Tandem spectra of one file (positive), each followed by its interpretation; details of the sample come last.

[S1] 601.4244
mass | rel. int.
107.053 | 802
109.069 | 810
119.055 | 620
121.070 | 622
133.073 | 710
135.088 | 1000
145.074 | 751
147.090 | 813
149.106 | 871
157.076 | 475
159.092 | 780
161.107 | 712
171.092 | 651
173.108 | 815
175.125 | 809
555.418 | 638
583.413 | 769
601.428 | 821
Neutral losses: H2O to 583.413, CH2O2 to 555.418. Small ions: 161.107 C10H13N2+, 157.076 C10H9N2+. Retention 8.6 min.

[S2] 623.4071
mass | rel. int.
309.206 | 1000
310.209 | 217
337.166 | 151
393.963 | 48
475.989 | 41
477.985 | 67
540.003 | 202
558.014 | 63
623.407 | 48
Tentative formulas, best first: C37H55N2O6+ 0.17. Retention 8.6 min.

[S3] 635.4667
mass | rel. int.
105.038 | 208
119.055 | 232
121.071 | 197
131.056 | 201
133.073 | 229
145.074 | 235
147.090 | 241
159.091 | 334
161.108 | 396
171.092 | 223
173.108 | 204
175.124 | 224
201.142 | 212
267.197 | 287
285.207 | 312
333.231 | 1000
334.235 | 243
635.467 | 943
Small ions: 161.108 C10H13N2+. Retention 8.2 min.

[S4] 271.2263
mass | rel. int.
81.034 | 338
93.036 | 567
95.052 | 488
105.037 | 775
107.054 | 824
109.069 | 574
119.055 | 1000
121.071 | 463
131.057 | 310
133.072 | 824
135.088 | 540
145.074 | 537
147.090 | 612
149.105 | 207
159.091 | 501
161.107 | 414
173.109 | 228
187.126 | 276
No confident match or formula. Retention 8.3 min.

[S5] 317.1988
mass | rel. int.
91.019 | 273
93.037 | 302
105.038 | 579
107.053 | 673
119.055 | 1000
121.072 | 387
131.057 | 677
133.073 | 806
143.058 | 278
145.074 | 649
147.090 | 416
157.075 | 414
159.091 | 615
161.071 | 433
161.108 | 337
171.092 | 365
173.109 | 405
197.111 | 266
Small ions: 161.108 C10H13N2+. Retention 9.1 min.

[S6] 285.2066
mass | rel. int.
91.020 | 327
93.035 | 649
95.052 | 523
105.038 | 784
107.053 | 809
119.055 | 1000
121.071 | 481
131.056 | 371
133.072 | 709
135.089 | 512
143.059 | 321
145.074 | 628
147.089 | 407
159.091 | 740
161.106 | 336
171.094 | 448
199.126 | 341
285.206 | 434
Not annotated. Retention 8.1 min.

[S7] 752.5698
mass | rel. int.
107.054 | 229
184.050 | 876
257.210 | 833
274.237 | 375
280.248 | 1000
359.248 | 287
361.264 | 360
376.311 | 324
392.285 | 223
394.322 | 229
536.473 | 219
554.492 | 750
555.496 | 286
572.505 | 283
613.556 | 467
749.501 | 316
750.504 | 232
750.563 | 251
Tentative composition C43H78NO9+. Retention 9.4 min.

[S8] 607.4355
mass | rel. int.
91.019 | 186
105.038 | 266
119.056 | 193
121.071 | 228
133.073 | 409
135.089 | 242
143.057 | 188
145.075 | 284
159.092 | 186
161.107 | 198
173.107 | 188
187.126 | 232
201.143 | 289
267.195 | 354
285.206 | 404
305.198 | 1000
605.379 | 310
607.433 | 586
Small ions: 161.107 C10H13N2+. Retention 8.4 min.

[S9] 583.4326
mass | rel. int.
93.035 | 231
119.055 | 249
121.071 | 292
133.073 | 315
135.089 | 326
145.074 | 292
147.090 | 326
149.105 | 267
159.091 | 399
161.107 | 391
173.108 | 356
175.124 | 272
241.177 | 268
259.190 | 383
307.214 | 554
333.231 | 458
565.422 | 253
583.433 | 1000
Neutral losses: H2O to 565.422. Small ions: 161.107 C10H13N2+. Retention 8.5 min.

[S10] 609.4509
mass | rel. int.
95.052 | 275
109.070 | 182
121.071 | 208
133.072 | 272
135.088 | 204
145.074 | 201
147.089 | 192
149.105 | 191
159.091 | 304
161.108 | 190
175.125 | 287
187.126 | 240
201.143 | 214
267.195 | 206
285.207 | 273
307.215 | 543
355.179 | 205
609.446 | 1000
Small ions: 161.108 C10H13N2+. Retention 8.7 min.

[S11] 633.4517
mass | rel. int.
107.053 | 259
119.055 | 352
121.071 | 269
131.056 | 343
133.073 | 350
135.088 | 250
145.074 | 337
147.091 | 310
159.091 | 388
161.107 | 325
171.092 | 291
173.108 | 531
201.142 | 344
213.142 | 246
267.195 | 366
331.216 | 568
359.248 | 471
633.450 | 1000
Small ions: 161.107 C10H13N2+. Retention 8.0 min.

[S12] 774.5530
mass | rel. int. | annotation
184.051 | 154 | 
262.237 | 103 | C14H32NO3+
263.241 | 14 | 
280.250 | 19 | 
346.263 | 18 | 
500.478 | 107 | 
501.483 | 27 | 
518.490 | 146 | C32H65NNaO2+
519.493 | 31 | 
612.497 | 17 | C37H67NNaO4+
613.503 | 7 | 
760.514 | 12 | 
771.509 | 12 | 
771.561 | 9 | 
772.514 | 10 | 
774.553 | 1000 | C43H77NNaO9+ precursor
Tentative composition C43H77NNaO9+. This scan alone may not settle the call. Retention 9.3 min.

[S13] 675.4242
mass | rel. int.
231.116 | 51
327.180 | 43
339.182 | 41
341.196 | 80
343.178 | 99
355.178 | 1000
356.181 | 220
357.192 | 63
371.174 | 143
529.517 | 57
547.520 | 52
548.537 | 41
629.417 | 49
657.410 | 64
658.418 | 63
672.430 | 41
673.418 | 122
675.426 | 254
Unknown. Retention 8.6 min.

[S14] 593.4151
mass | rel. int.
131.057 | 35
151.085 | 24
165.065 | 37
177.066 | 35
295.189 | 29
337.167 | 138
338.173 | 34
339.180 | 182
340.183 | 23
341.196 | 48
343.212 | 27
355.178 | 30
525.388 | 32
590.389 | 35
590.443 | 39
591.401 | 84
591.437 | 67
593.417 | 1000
Unassigned. Retention 9.6 min.

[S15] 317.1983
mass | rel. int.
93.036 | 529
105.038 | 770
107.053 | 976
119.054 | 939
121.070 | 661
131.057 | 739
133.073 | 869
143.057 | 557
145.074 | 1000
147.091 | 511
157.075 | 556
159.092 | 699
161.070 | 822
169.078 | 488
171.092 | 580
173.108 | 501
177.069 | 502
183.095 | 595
No annotation. Retention 8.1 min.

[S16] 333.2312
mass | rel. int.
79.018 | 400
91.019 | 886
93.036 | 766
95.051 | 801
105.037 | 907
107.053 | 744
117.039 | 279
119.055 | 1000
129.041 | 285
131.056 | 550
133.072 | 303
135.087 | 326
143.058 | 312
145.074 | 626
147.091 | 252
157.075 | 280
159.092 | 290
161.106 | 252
Small ions: 79.018 C5H3O+. Retention 8.2 min.

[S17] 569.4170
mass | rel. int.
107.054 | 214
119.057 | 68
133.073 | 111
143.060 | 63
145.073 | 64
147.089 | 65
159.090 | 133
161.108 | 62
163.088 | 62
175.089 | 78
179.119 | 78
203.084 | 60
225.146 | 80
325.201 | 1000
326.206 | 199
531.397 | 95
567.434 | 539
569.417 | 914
Small ions: 161.108 C10H13N2+, 143.060 C9H7N2+. Retention 9.8 min.

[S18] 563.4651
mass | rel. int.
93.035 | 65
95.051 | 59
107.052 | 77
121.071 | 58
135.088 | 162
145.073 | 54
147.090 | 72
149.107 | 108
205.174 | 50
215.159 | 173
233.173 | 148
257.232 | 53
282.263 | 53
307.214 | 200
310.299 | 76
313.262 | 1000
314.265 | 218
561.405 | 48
Small ions: 149.107 C9H13N2+. Tentative formulas, best first: C30H63N2O7+ 0.55. Top candidate: [M+H]+ of C30H62N2O7. Retention 8.8 min.

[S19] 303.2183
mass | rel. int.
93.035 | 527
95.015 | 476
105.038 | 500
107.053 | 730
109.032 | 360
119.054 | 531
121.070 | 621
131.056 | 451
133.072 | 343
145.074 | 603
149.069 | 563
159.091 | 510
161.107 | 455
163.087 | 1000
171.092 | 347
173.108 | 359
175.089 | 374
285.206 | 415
Neutral losses: H2O to 285.206. Small ions: 161.107 C10H13N2+. Retention 8.7 min.

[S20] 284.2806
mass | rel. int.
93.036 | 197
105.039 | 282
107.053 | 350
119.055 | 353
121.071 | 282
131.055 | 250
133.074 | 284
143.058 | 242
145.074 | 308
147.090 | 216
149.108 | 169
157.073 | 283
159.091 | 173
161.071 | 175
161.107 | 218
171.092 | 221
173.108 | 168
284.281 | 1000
No annotation. Retention 8.0 min.

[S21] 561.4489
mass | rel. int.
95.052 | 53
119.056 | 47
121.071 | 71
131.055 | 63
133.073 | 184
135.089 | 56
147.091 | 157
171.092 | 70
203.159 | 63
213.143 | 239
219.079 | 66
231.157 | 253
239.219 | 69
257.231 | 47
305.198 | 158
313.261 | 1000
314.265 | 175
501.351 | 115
Tentative formulas, best first: C30H61N2O7+ 0.16. Retention 9.2 min.

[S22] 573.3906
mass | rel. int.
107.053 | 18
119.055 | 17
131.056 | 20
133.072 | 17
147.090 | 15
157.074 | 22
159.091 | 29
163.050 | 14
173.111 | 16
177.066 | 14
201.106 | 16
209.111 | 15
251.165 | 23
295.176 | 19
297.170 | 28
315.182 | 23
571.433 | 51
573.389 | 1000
Unassigned. Retention 9.7 min.

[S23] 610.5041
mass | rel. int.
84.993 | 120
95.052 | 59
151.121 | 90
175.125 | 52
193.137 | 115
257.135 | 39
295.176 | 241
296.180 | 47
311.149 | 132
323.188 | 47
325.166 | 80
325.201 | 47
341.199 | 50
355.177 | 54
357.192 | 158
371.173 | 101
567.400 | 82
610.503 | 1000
Not annotated. Retention 8.8 min.

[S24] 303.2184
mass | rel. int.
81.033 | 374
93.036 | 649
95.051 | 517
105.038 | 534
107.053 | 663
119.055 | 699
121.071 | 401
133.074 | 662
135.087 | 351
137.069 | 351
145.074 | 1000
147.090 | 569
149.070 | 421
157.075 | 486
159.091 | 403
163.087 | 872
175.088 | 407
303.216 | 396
Small ions: 81.033 C5H5O+. Retention 9.5 min.

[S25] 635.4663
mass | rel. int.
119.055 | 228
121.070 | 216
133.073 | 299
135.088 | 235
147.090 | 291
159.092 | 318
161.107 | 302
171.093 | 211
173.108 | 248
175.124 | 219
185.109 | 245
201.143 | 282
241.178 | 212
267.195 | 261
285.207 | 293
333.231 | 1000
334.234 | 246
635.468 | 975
Small ions: 161.107 C10H13N2+. Retention 8.9 min.

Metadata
Species: Sarcophyton glaucum
Mass spectrometer: maXis
Strain: S. glaucum clade D
Setting: Turtle Cove
Material: soft coral crude extract
Method: C18 reverse phase, ESI positive, maXis
Extract: dichloromethane-methanol (1:1)
Latitude and longitude as deposited: 7.08 N, 134.26 E
Data set: Sarcophyton coral samples from Palau
Tags: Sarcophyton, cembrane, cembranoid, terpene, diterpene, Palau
